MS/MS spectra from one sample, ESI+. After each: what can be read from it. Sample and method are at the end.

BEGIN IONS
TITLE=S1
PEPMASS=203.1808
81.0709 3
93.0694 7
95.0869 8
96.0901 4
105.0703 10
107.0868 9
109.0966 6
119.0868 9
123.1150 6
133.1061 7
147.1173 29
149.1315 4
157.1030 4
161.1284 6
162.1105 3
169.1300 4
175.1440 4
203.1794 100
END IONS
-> Ion formula C15H23+; adduct and structure open. Possibly formed in the source. Retention time: 871 s.

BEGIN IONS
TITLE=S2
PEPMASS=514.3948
95.0855 10 C7H11+
109.1024 7
121.0997 5
123.1162 6
131.0491 9 C9H7O+
145.0648 28 C10H9O+
145.1008 40 C11H13+
149.1319 14
163.1479 19
173.0960 100 C12H13O+
174.0986 16
177.1648 8
191.1055 46
191.1806 12
203.1791 6
217.1976 8
273.2570 46 C20H33+
274.2594 11
END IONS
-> Likely formula C32H48O4 ([M+NH4]+, ion C32H52NO4+). Estimated probability 0.87. Retention time: 873 s.

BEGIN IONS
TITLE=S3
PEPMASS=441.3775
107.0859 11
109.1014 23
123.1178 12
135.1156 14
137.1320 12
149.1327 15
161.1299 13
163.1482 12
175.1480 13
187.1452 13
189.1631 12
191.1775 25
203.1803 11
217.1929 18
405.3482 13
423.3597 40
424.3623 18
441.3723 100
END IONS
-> Ion formula C30H49O2+; adduct and structure open. Retention time: 873 s.

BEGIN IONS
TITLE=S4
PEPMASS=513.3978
79.0567 4
131.0487 8 C9H7O+
145.0644 28 C10H9O+
145.1006 17 C11H13+
149.1337 6
163.1469 3
173.0962 100 C12H13O+
174.0998 13
175.1121 5 C12H15O+
191.1072 15 C12H15O2+
191.1782 4
273.2548 12
513.3918 5 C33H53O4+ precursor
END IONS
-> Tentative composition C33H53O4+. Estimated probability 0.65. Retention time: 874 s.

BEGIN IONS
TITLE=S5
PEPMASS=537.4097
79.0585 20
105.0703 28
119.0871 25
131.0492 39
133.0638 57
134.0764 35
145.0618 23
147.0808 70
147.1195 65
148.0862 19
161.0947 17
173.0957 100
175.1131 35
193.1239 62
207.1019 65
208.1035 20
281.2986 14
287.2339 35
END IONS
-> Tentative composition C34H53N2O3+. Another ion of the same compound would help confirm this. Retention time: 875 s.

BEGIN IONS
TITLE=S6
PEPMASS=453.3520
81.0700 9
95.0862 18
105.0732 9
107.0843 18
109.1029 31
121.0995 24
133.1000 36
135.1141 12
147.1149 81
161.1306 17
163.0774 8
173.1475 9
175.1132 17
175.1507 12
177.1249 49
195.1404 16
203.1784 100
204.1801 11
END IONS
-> Tentative composition C29H45N2O2+. Another ion of the same compound would help confirm this. Some main peaks are unassigned, so the spectrum may be mixed. Retention time: 876 s.

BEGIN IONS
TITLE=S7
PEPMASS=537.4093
105.0698 13 C8H9+
119.0481 11 C8H7O+
131.0490 59 C9H7O+
132.0558 23
133.0642 76 C9H9O+
134.0726 32 C9H10O+•
145.0655 15 C10H9O+
145.1024 11
147.0800 31 C10H11O+
147.1150 13
161.0970 12 C11H13O+
173.0967 100 C12H13O+
174.1021 22
175.1093 10
190.0971 14
193.1228 26 C12H17O2+
207.1005 92 C12H15O3+
208.1040 22
END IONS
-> Tentative composition C34H53N2O3+. Another ion of the same compound would help confirm this. Estimated probability 0.81. Retention time: 877 s.

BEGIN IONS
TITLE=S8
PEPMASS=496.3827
93.0691 5 C7H9+
105.0694 6 C8H9+
107.0857 11 C8H11+
123.0436 8 C7H7O2+
133.0634 8
133.1016 7 C10H13+
147.1171 54
148.1197 7
149.1323 10
175.1121 29 C12H15O+
177.1270 6 C12H17O+
193.1219 100 C12H17O2+
194.1242 15
243.2101 6 C18H27+
259.2417 9 C19H31+
269.2250 18 C20H29+
287.2363 30 C20H31O+
288.2392 7
END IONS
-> Likely formula C32H46O3 ([M+NH4]+, ion C32H50NO3+). Estimated probability 0.79. Retention time: 877 s.

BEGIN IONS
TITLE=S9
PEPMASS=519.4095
79.0555 5
88.0762 5
97.0651 65 C6H9O+
107.0499 5 C7H7O+
119.0491 10 C8H7O+
131.0487 10 C9H7O+
135.0796 9 C9H11O+
145.0658 13 C10H9O+
145.1000 9
163.1108 6 C11H15O+
173.0954 71 C12H13O+
174.1016 11
191.1066 100 C12H15O2+
192.1111 11
250.1447 5
278.1389 4
327.2327 4
441.3741 6 C30H49O2+
END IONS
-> Tentative composition C32H55O5+. Estimated probability 0.62. Retention time: 877 s.

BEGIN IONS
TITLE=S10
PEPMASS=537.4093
105.0703 17 C8H9+
109.0638 5 C7H9O+
118.0409 10 C8H6O+•
119.0474 11
131.0483 72 C9H7O+
132.0550 22
133.0648 72 C9H9O+
134.0725 53 C9H10O+•
145.0638 12 C10H9O+
145.1006 7 C11H13+
147.0813 16 C10H11O+
161.0946 10
173.0957 71 C12H13O+
174.0990 15
190.0988 14 C12H14O2+•
193.1210 6
207.1011 100 C12H15O3+
208.1050 25
END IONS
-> Tentative composition C34H53N2O3+. Another ion of the same compound would help confirm this. Estimated probability 0.81. Retention time: 878 s.

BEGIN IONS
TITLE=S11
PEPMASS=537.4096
105.0696 16 C8H9+
107.0515 7
118.0435 9
131.0491 67 C9H7O+
132.0536 24
133.0645 62 C9H9O+
134.0713 58
145.0645 25 C10H9O+
145.1010 13 C11H13+
147.0818 12
161.0953 14 C11H13O+
173.0962 100 C12H13O+
174.0988 25
189.0945 13
190.0976 17
191.1021 7
207.1016 81 C12H15O3+
208.1064 28
END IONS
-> Tentative composition C34H53N2O3+. Another ion of the same compound would help confirm this. Estimated probability 0.78. Retention time: 880 s.

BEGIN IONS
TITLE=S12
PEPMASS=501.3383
131.0475 3 C7H8NaO+
145.0651 5 C10H9O+
149.1320 4
173.0960 26 C12H13O+
174.1017 3
191.1070 3 C12H15O2+
195.1361 5 C10H20NaO2+
229.0828 36 C12H14NaO3+
230.0858 6
231.0994 6 C12H16NaO3+
247.0927 7
271.2421 7 C20H31+
295.2384 10
421.3083 53
422.3124 18
425.3776 4
499.4878 4
501.3336 100 C32H46NaO3+ precursor
END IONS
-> Likely formula C32H46O3 ([M+Na]+, ion C32H46NaO3+). Another ion of the same compound would help confirm this. Estimated probability 0.72. Retention time: 881 s.

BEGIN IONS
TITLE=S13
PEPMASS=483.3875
109.1008 2 C8H13+
149.1330 4
163.1460 3
175.1110 2 C12H15O+
179.1424 2 C12H19O+
195.1376 2 C12H19O2+
205.1919 2
271.2422 5 C20H31+
273.2564 3 C20H33+
289.2532 7 C20H33O+
405.3486 2
423.3615 39 C30H47O+
424.3643 16
425.3395 2 C29H45O2+
425.3673 2
465.3649 5
481.3663 2
483.3830 100 C32H51O3+ precursor
END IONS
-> Likely formula C32H50O3 ([M+H]+, ion C32H51O3+). Estimated probability 0.83. Retention time: 882 s.

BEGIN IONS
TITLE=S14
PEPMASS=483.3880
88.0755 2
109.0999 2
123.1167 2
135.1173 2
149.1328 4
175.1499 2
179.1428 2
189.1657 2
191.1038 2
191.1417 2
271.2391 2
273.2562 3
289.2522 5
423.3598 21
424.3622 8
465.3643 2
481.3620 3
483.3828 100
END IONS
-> Ion formula C32H51O3+; adduct and structure open. A better scan would help confirm this. Retention time: 883 s.

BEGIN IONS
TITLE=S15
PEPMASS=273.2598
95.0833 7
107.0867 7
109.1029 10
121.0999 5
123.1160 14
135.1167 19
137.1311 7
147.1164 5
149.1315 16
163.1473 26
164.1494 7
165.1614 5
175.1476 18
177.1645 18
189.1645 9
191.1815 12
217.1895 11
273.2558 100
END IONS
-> Formula candidates: C20H33+ 0.48. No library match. Retention time: 884 s.

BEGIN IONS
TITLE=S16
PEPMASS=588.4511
88.0770 4
149.0591 6 C9H9O2+
167.0698 5 C9H11O3+
193.0491 16 C10H9O4+
195.0655 9 C10H11O4+
211.0598 40 C10H11O5+
212.0601 8
213.0755 100 C10H13O5+
214.0796 11
267.1225 14 C14H19O5+
269.1378 28 C14H21O5+
270.1445 4
285.1355 6
287.1491 35 C14H23O6+
288.1539 4
399.2729 24 C22H39O6+
400.2765 4
511.4006 4
END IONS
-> Likely formula C32H58O8 ([M+NH4]+, ion C32H62NO8+). Estimated probability 0.77. Retention time: 885 s.
Candidates for C32H58O8 [M+NH4]+, with the chance of each: tris(2-ethylhexyl) 2-acetyloxypropane-1,2,3-tricarboxylate, CCCCC(CC)COC(=O)CC(CC(=O)OCC(CC)CCCC)(OC(C)=O)C(=O)OCC(CC)CCCC 0.29; not listed 0.71

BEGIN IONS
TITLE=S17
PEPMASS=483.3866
88.0778 7
109.1006 5 C8H13+
119.0879 4
135.1195 4
149.1327 5
163.1463 4
177.1668 3
189.1655 4
191.1799 5 C14H23+
273.2580 4 C20H33+
277.1790 19 C17H25O3+
289.2522 4 C20H33O+
409.3852 4
423.3603 25 C30H47O+
424.3698 7 C30H48O+•
465.3642 3
481.3599 4
483.3810 100 C32H51O3+ precursor
END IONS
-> Likely formula C32H50O3 ([M+H]+, ion C32H51O3+). Estimated probability 0.82. Retention time: 886 s.

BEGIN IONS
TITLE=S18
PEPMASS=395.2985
81.0709 12
95.0860 6 C7H11+
105.0706 7 C8H9+
107.0501 6
107.0862 13 C8H11+
109.1014 12 C8H13+
121.1013 5
123.1169 4
133.0647 27 C9H9O+
133.1025 7
147.1175 22
161.1325 10 C12H17+
175.1119 28 C12H15O+
175.1493 5
176.1149 6
203.1794 100
204.1814 12
395.2926 15 C27H39O2+ precursor
END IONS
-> Tentative composition C27H39O2+. Estimated probability 0.53. Retention time: 888 s.

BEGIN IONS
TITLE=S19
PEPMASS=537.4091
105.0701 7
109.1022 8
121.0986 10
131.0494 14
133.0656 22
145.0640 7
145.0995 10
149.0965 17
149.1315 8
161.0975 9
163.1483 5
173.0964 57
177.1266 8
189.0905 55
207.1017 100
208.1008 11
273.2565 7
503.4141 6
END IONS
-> By mass alone: 149.0965 C10H13O+, 105.0701 C8H9+. No formula scored well. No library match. Retention time: 888 s.

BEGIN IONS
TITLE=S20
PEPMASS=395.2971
81.0697 7 C6H9+
95.0859 7 C7H11+
105.0682 5
107.0487 9 C7H7O+
107.0851 11 C8H11+
109.1008 9 C8H13+
119.0864 6 C9H11+
121.1017 5
133.0647 19 C9H9O+
133.1029 3
147.1174 20
161.1333 8 C12H17+
175.1110 44 C12H15O+
175.1476 3
176.1137 5
203.1800 100
204.1831 17
395.2933 23 C27H39O2+ precursor
END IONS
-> Tentative composition C27H39O2+. Estimated probability 0.53. Retention time: 889 s.

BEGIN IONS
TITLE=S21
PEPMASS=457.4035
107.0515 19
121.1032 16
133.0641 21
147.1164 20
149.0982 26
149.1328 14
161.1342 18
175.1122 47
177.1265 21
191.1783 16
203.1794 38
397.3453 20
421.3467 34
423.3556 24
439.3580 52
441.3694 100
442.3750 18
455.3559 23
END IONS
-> Ion formula C26H53N2O4+; adduct and structure open. Another ion of the same compound would help confirm this. Retention time: 889 s.

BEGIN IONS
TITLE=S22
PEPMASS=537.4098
121.1008 21
131.0494 17 C9H7O+
133.0647 20 C9H9O+
145.0676 16
145.0996 11
149.0933 38
161.0945 15
167.1073 34 C10H15O2+
173.0950 100
174.0966 13
175.1111 13 C12H15O+
177.1276 12 C12H17O+
189.0912 78 C12H13O2+
190.0946 9
191.1075 9 C12H15O2+
207.1010 96 C12H15O3+
503.4097 19
521.4102 9
END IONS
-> Tentative composition C34H53N2O3+. Another ion of the same compound would help confirm this. Estimated probability 0.52. Retention time: 889 s.

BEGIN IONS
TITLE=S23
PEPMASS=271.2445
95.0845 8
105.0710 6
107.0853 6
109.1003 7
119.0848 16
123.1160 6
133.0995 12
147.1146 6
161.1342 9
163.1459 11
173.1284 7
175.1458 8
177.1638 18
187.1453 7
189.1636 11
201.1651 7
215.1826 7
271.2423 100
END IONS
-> Tentative composition C20H31+. A better scan would help confirm this. Retention time: 892 s.

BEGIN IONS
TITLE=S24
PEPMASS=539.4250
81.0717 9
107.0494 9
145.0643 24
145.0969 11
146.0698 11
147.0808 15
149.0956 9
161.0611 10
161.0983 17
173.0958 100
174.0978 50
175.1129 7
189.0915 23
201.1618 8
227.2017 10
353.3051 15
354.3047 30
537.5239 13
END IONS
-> By mass alone: 145.0969 C6H13N2O2+, 107.0494 C7H7O+. No formula scored well. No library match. Retention time: 893 s.

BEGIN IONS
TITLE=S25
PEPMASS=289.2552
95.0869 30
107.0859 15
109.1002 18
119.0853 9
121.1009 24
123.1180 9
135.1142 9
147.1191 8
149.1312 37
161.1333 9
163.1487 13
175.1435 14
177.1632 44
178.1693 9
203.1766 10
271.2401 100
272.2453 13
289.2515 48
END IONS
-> Ion formula C20H33O+; adduct and structure open. A better scan would help confirm this. Retention time: 893 s.

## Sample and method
Organism: Euphorbia hyssopifolia
Instrument: Maxis II q-TOF
Preparation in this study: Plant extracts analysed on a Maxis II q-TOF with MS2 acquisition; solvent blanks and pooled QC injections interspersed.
Material: stem
Title: Various plant parts
Tags: Euphorbia, LC-MS
Repository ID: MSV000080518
